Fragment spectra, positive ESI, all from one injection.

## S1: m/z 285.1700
211.1331:100[C12H19O3+]  239.1643:15[C14H23O3+]  151.1119:11[C10H15O+]  109.1013:6[C8H13+]  183.1381:5[C11H19O2+]  137.0961:3  161.0964:3  208.1335:2  111.0805:2  139.1119:2  121.1012:2
ID: C15H25O5+; most likely C15H24O5 as [M+H]+. No structure assigned. (p = 0.79). tR 8.4 min.

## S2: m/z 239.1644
198.1857:100  193.1589:83[C13H21O+]  221.1538:77[C14H21O2+]  239.1656:64[C14H23O3+ precursor]  133.1012:50[C10H13+]  175.1482:46[C13H19+]  105.0337:44[C7H5O+]  135.1170:42[C10H15+]  119.0858:40[C9H11+]  83.0858:38[C6H11+]  95.0857:37[C7H11+]  109.1014:34[C8H13+]  163.0757:33  121.1016:31[C9H13+]  207.1017:30  179.1064:29[C11H15O2+]  161.0961:26[C11H13O+]  137.1327:24[C10H17+]  81.0702:24[C6H9+]  105.0701:23[C8H9+]  137.0965:21[C9H13O+]  113.0598:21[C6H9O2+]
ID: C14H23O3+; most likely C14H22O3 as [M+H]+. No structure assigned. (p = 0.84). tR 8.0 min.

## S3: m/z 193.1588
120.0526:100  193.1592:87[C13H21O+ precursor]  119.0493:58  109.1014:48[C8H13+]  133.1013:32[C10H13+]  119.0855:23[C9H11+]  135.1169:23[C10H15+]  137.0964:22[C9H13O+]  123.1170:21[C9H15+]  175.1486:21[C13H19+]  165.1639:19[C12H21+]  121.1012:18[C9H13+]  105.0702:17[C8H9+]  161.0597:16  147.1174:15[C11H15+]  151.1120:15[C10H15O+]  107.0856:14[C8H11+]  95.0859:13[C7H11+]  123.0807:11[C8H11O+]  81.0701:9[C6H9+]  109.0651:8[C7H9O+]  133.0652:8
ID: The ion is C13H21O+. (p = 1.00). tR 8.3 min.

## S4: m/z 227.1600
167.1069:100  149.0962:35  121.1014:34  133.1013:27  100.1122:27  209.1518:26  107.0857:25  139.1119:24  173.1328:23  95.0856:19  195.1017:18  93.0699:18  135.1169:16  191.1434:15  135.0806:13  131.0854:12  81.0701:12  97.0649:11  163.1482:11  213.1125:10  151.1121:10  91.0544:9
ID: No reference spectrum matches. Formula: undetermined. tR 8.2 min.

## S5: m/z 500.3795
117.0912:100[C6H13O2+]  175.1332:44[C9H19O3+]  233.1751:14[C12H25O4+]  115.0756:9[C6H11O2+]  447.3470:7  483.3539:5[C24H51O9+]  99.0805:4[C6H11O+]  291.2168:3  101.0963:3  309.2264:3  251.1857:2
ID: [M+NH4]+ of C24H50O9, probably PPG (8), CC(O)COC(C)COC(C)COC(C)COC(C)COC(C)COC(C)COC(C)CO. Likely class: Organooxygen compounds. (p = 0.77). tR 7.7 min.
Possible structures for C24H50O9 [M+NH4]+ (probability): PPG (8), CC(O)COC(C)COC(C)COC(C)COC(C)COC(C)COC(C)COC(C)CO, p=77% | OCCCOCCCOCCCOCCCOCCCOCCCOCCCOCCCO, p=5% | CC(O)COC(C)COC(C)COC(C)COCC(C)OCC(C)OCC(C)OCC(C)O, p=4% | not listed, p=14%

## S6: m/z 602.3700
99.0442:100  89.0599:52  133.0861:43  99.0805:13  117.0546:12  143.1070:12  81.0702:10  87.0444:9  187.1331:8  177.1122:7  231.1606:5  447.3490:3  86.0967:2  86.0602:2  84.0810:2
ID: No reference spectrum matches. Tentative formulas, best first: C34H52NO8+ 0.29. Low-mass fragments fit 117.0546 C5H9O3+, 89.0599 C4H9O2+, 87.0444 C4H7O2+, 81.0702 C6H9+. tR 6.8 min.

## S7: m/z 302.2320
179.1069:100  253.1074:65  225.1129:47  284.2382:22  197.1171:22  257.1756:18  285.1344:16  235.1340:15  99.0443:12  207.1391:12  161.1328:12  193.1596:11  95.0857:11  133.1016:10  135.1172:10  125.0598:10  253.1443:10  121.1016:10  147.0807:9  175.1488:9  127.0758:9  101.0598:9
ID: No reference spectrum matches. Formula: undetermined. Losses from the precursor: C2H7N to 257.1756. Low-mass fragments fit 95.0857 C7H11+. tR 7.7 min.

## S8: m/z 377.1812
115.0755:100[C6H11O2+]  129.0184:87[C5H5O4+]  143.0340:65[C6H7O4+]  185.0812:53[C9H13O4+]  327.1610:22  299.1641:20  345.1705:19  359.1856:17  285.1484:15  313.1800:13  119.0856:12[C9H11+]  257.1537:12  271.1694:12  239.1436:12  105.0701:12[C8H9+]  133.1013:12[C10H13+]  197.0955:12[C14H13O+]  101.0234:12[C4H5O3+]  159.1169:12[C12H15+]  157.1013:11[C12H13+]  331.1898:11  135.0807:11[C9H11O+]
ID: [M+H]+ of C17H28O9; a weak lead is CCCCOC(=O)CC(O)(CC(=O)OCCCC)C(=O)OCC(=O)OC or something close to it. (p = 0.51). tR 8.4 min.

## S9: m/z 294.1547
143.0342:100[C6H7O4+]  129.0185:43[C5H5O4+]  185.0811:39[C9H13O4+]  175.0605:17[C7H11O5+]  217.1072:14[C10H17O5+]  101.0234:9[C4H5O3+]  119.0341:6[C4H7O4+]  216.1027:3  171.0292:3  153.0185:2  277.1443:2  196.0174:2  202.0577:2
ID: Tentatively CCCCOC(=O)CC(O)(CC(=O)OC)C(=O)OC (C12H20O7, [M+NH4]+). Likely class: Carboxylic acids and derivatives. (p = 0.64). tR 7.3 min.
Possible structures for C12H20O7 [M+NH4]+ (probability): CCCCOC(=O)CC(O)(CC(=O)OC)C(=O)OC, p=64% | not listed, p=36%

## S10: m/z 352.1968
129.0184:100[C5H5O4+]  185.0812:97[C9H13O4+]  143.0341:78[C6H7O4+]  335.1489:41  101.0600:39[C5H9O2+]  317.1758:37  217.1067:34[C10H17O5+]  85.0650:27[C5H9O+]  335.1860:26  317.1382:19  289.1440:18  187.1119:17[C13H15O+]  183.0654:13[C9H11O4+]  171.1165:9[C13H15+]  320.1520:8  243.1393:8  171.0294:8[C7H7O5+]  102.0631:8  229.1221:7  105.0703:7[C8H9+]  289.1789:7  334.1685:7
ID: C15H30NO8+; most likely C15H26O8 as [M+NH4]+. No structure assigned. Likely class: Carboxylic acids and derivatives. This scan alone may not settle the call. (p = 0.93). tR 7.1 min.

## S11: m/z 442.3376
117.0912:100[C6H13O2+]  175.1332:39[C9H19O3+]  99.0442:19[C5H7O2+]  233.1751:14[C12H25O4+]  115.0755:12[C6H11O2+]  89.0599:10[C4H9O2+ (piece *COC(C)CO)]  425.3115:10[C21H45O8+]  99.0806:5[C6H11O+]  133.0862:5[C6H13O3+]  251.1857:5[C12H27O5+]  101.0963:3  117.0546:3  291.2164:2  87.0442:2  81.0701:2  97.0650:2
ID: [M+NH4]+ of C21H44O8, probably PPG (7), CC(O)COC(C)COC(C)COC(C)COC(C)COC(C)COC(C)CO. (p = 0.74). tR 7.1 min.
Possible structures for C21H44O8 [M+NH4]+ (probability): PPG (7), CC(O)COC(C)COC(C)COC(C)COC(C)COC(C)COC(C)CO, p=74% | CC(O)COCC(C)OCC(C)OCC(C)OCC(C)OCC(C)OCC(C)O, p=4% | not listed, p=22%

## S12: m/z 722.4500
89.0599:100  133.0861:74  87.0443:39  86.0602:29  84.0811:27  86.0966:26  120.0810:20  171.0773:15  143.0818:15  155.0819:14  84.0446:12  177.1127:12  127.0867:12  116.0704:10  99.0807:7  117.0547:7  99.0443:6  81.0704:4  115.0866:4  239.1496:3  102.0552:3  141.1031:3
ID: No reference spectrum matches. Formula: undetermined. Low-mass fragments fit 120.0810 C8H10N+, 117.0547 C5H9O3+, 116.0704 C5H10NO2+, 89.0599 C4H9O2+, 87.0443 C4H7O2+, 86.0966 C5H12N+, 86.0602 C4H8NO+, 84.0811 C5H10N+, 84.0446 C4H6NO+. tR 6.8 min.

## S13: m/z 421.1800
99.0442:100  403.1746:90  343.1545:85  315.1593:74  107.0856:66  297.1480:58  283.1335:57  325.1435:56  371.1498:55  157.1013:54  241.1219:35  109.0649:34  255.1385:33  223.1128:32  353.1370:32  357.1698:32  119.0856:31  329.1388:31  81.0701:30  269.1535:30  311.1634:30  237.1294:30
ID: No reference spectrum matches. Formula: undetermined. Low-mass fragments fit 157.1013 C12H13+, 119.0856 C9H11+, 107.0856 C8H11+, 81.0701 C6H9+. tR 6.8 min.

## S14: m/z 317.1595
129.0184:100[C5H5O4+]  143.0341:64[C6H7O4+]  185.0812:56[C9H13O4+]  183.0655:48[C9H11O4+]  171.0290:29[C7H7O5+]  285.1234:24  139.0028:20  157.0137:18[C6H5O5+]  215.0922:9[C10H15O5+]  257.1308:9  101.0235:8[C4H5O3+]  183.1173:6[C14H15+]  299.1631:6  217.1077:6[C10H17O5+]  119.0342:6[C4H7O4+]  271.1694:6  157.1015:6[C12H13+]  133.1015:5[C10H13+]  189.0911:5[C12H13O2+]  211.1128:5  161.0452:3  239.1448:3
ID: C15H25O7+; most likely C15H24O7 as [M+H]+. No structure assigned. Likely class: Carboxylic acids and derivatives. (p = 0.85). tR 7.0 min.

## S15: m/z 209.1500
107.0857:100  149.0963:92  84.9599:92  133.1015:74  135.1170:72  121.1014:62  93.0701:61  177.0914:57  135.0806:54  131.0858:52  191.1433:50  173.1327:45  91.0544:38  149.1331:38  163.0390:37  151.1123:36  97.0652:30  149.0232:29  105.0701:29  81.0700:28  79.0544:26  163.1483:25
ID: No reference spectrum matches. Formula: undetermined. tR 8.2 min.

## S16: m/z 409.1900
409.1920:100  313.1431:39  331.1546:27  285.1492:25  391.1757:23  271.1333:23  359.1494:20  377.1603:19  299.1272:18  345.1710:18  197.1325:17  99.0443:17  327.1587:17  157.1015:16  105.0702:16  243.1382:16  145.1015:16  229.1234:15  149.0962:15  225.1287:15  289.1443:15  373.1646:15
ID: Likely calcium adduct ion: CaC17H36NO5Cl+. (p = 0.63). tR 6.8 min.

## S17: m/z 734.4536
99.0442:100[C5H7O2+]  89.0599:48[C4H9O2+]  133.0861:38[C6H13O3+]  99.0805:12[C6H11O+]  86.0602:11  87.0442:10[C4H7O2+]  84.0810:9  177.1130:7[C8H17O4+]  86.0966:7  84.0445:5  127.0867:5  143.0707:4[C7H11O3+]  120.0809:4  117.0549:4  81.0701:4  171.0761:4  143.0818:3  717.4247:3  231.1229:3  143.1071:3
ID: C33H68NO16+; most likely C33H64O16 as [M+NH4]+. No structure assigned. This scan alone may not settle the call. (p = 0.87). tR 6.9 min.

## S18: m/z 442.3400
99.0442:100[C5H7O2+]  117.0911:61[C6H13O2+]  89.0599:44[C4H9O2+]  133.0862:30[C6H13O3+]  175.1333:28[C9H19O3+]  407.1662:16  115.0754:13[C6H11O2+]  347.1492:13  393.1542:11  329.1381:11  375.1445:9  425.1794:9  99.0807:9[C6H11O+]  233.1748:9[C12H25O4+]  379.1752:9  315.1224:8  227.1069:8  81.0701:8[C6H9+]  329.1752:8  425.3105:7[C21H45O8+]  87.0442:7[C4H7O2+]  333.1338:7
ID: [M+NH4]+ of C21H44O8; a weak lead is PPG (7), CC(O)COC(C)COC(C)COC(C)COC(C)COC(C)COC(C)CO or something close to it. (p = 0.55). tR 7.2 min.
Possible structures for C21H44O8 [M+NH4]+ (probability): PPG (7), CC(O)COC(C)COC(C)COC(C)COC(C)COC(C)COC(C)CO, p=8% | OCCCOCCCOCCCOCCCOCCCOCCCOCCCO, p=3% | not listed, p=89%

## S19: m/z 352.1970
185.0811:100[C9H13O4+]  129.0184:79[C5H5O4+]  143.0341:49[C6H7O4+]  217.1073:31[C10H17O5+]  203.0913:13[C9H15O5+]  335.1487:10  317.1382:9  171.0291:8[C7H7O5+]  317.1750:7  289.1439:6  335.1856:6  320.1505:5  263.1136:5[C11H19O7+]  320.1130:4  107.0858:4  139.0024:4  101.0234:2  271.1695:2  161.0446:2  275.1266:2  229.1229:2  157.0132:2
ID: C15H30NO8+; most likely C15H26O8 as [M+NH4]+. No structure assigned. Likely class: Carboxylic acids and derivatives. This scan alone may not settle the call. (p = 0.93). tR 6.7 min.

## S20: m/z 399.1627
399.1622:100[C17H28NaO9+ precursor]  239.0892:30[C10H16NaO5+]  183.0633:23[C7H12NaO4+]  111.0443:12[C6H7O2+]  217.1062:9  117.0546:7[C5H9O3+]  129.0546:6[C6H9O3+]  303.1586:4[C16H24NaO4+]  215.1073:4[C14H15O2+]  271.1332:4  133.1011:4[C10H13+]  95.0854:4[C7H11+]  229.1220:4[C15H17O2+]  93.0699:4[C7H9+]  189.0911:4[C12H13O2+]  321.1350:4[C17H21O6+]  119.0853:4[C9H11+]  157.1011:2[C12H13+]  243.1388:2[C16H19O2+]  285.1466:2  349.1659:2  161.0957:2[C11H13O+]
ID: C17H28NaO9+; most likely C17H28O9 as [M+Na]+. No structure assigned. This scan alone may not settle the call. (p = 0.90). tR 7.3 min.

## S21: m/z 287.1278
223.1126:100[C16H15O+]  147.0444:60[C9H7O2+]  209.1536:35  191.1432:29  287.1283:28[C17H19O4+ precursor]  149.0601:22[C9H9O2+]  241.1230:20[C16H17O2+]  219.1390:15  135.0803:13[C9H11O+]  255.1593:12  83.0859:12[C6H11+]  208.0886:12[C15H12O+•]  269.1189:11[C17H17O3+]  121.1016:10[C9H13+]  195.1016:10[C11H15O3+]  163.0759:10[C10H11O2+]  207.1172:9[C16H15+]  135.1170:9[C10H15+]  107.0855:9[C8H11+]  269.1533:8  93.0701:8[C7H9+]  237.1499:8
ID: C17H19O4+; most likely C17H18O4 as [M+H]+. No structure assigned. (p = 0.71). tR 8.1 min.

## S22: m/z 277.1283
143.0342:100[C6H7O4+]  129.0184:48[C5H5O4+]  185.0812:26[C9H13O4+]  101.0235:15[C4H5O3+]  119.0341:13[C4H7O4+]  153.0187:3  175.0607:3  217.1070:2  139.0027:2
ID: Tentatively CCCCOC(=O)CC(O)(CC(=O)OC)C(=O)OC (C12H20O7, [M+H]+). Likely class: Carboxylic acids and derivatives. (p = 0.50). tR 7.3 min.
Possible structures for C12H20O7 [M+H]+ (probability): CCCCOC(=O)CC(O)(CC(=O)OC)C(=O)OC, p=50% | not listed, p=50%

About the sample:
Source given for the study: environmental samples
Mass spectrometer: Q Exactive
Material: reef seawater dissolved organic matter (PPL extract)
Extract: solid-phase extraction (PPL)
Setting: coral reef, Moorea
Dataset: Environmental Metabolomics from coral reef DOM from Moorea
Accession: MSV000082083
